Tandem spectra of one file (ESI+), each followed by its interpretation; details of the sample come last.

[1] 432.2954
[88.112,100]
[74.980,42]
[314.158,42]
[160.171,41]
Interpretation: Ion formula probably C22H42NO7+. This scan alone may not settle the call. The spectrum may be mixed. Eluted at 452 s. Collision energy 30.

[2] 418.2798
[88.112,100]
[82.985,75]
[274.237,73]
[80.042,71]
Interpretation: Ion formula probably C21H40NO7+. This ion alone may not settle the call. The spectrum may be mixed. Eluted at 452 s. Collision energy 30.
Assigned peaks: 274.237 C15H32NO3+ | 88.112 C5H14N+

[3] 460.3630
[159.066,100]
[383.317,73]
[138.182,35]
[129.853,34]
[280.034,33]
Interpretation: Ion formula probably C25H50NO6+. The spectrum may be mixed. Eluted at 452 s. Collision energy 30.

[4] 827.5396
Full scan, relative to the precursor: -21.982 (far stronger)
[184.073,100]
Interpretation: Ion formula C46H78NNaO8P+; adduct and structure open. Likely class: Glycerophospholipids. What was isolated is the M+1 isotope of that ion. Eluted at 453 s. Collision energy 30.

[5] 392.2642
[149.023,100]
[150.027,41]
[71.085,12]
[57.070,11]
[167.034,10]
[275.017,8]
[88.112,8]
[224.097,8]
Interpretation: By mass alone: 88.112 C5H14N+, 71.085 C5H11+, 57.070 C4H9+. The spectrum may be mixed. Eluted at 453 s. Collision energy 30.

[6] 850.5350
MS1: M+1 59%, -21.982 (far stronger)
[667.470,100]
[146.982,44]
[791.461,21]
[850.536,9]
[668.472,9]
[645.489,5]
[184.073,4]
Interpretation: Likely formula C48H78NO8P ([M+Na]+, ion C48H78NNaO8P+). Eluted at 454 s. Collision energy 30.
Assigned peaks: 850.536 C48H78NNaO8P+ (precursor) | 791.461 C45H69NaO8P+ (loss of C3H9N) | 146.982 C2H5NaO4P+

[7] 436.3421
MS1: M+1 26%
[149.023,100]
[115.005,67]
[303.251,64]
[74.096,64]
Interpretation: Ion formula probably C26H46NO4+. This scan alone may not settle the call. Eluted at 454 s. Collision energy 30.
Assigned peaks: 149.023 C8H5O3+

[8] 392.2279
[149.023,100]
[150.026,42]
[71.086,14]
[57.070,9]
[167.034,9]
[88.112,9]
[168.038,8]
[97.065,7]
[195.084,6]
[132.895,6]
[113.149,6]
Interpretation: Ion formula probably C18H34NO8+. The call may need more than this one scan. The spectrum may be mixed. Eluted at 455 s. Collision energy 30.
Assigned peaks: 167.034 C8H7O4+ | 149.023 C8H5O3+ | 97.065 C6H9O+ | 71.086 C5H11+ | 57.070 C4H9+

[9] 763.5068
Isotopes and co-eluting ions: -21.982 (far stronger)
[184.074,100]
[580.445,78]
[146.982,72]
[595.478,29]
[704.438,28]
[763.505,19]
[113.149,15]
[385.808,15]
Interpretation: Ion formula probably C41H74NNaO8P+. What was isolated is the M+1 isotope of that ion. Eluted at 455 s. Collision energy 30.

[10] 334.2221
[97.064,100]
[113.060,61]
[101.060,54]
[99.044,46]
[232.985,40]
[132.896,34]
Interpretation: Ion formula probably C16H32NO6+. The spectrum may be mixed. Eluted at 455 s. Collision energy 30.
Assigned peaks: 113.060 C6H9O2+ | 101.060 C5H9O2+ | 99.044 C5H7O2+ | 97.064 C6H9O+

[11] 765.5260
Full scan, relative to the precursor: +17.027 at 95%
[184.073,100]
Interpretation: [M+H]+ of C43H74NO8P; a weak lead is CCC=CCC=CCC=CCCCCCCCC(=O)OC(COC(=O)CCCCC=CCC=CCC=CCCCCC)COP(=O)(O)OCCN(C)C or something close to it. Likely class: Glycerophospholipids. What was isolated is the M+1 isotope of that ion. Eluted at 455 s. Collision energy 30.

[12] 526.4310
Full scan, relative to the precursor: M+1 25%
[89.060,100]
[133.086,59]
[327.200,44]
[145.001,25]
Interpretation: Ion formula probably C27H60NO8+. Eluted at 455 s. Collision energy 30.
Assigned peaks: 327.200 C14H31O8+

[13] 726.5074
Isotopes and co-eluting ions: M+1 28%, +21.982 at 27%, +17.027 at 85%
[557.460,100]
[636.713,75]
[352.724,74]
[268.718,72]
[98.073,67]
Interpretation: Ion formula probably C40H73NO8P+. This scan alone may not settle the call. Much of the strong signal is not assigned to this ion. Eluted at 455 s. Collision energy 30.

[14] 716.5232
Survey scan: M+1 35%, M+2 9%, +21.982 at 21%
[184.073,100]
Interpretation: Likely formula C39H74NO8P ([M+H]+, ion C39H75NO8P+). Eluted at 456 s. Collision energy 30.
Assigned peaks: 184.073 C5H15NO4P+

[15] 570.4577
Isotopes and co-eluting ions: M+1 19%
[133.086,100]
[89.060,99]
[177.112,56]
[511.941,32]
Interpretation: Ion formula probably C29H64NO9+. Eluted at 456 s. Collision energy 30.
Assigned peaks: 177.112 C8H17O4+ | 133.086 C6H13O3+ | 89.060 C4H9O2+

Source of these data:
Organism or sample type: Caenorhabditis elegans
Instrument: Thermo Orbitrap ID-X Tribrid
Genotype: wild type
Method: positive mode lipidomics, C18
Material: whole worms (day 1 adults)
Medium: NGM plates with OP50, 51 mM NaCl
Time: day 1 adult
Run details: sample source: C.Elegans tissue
Study: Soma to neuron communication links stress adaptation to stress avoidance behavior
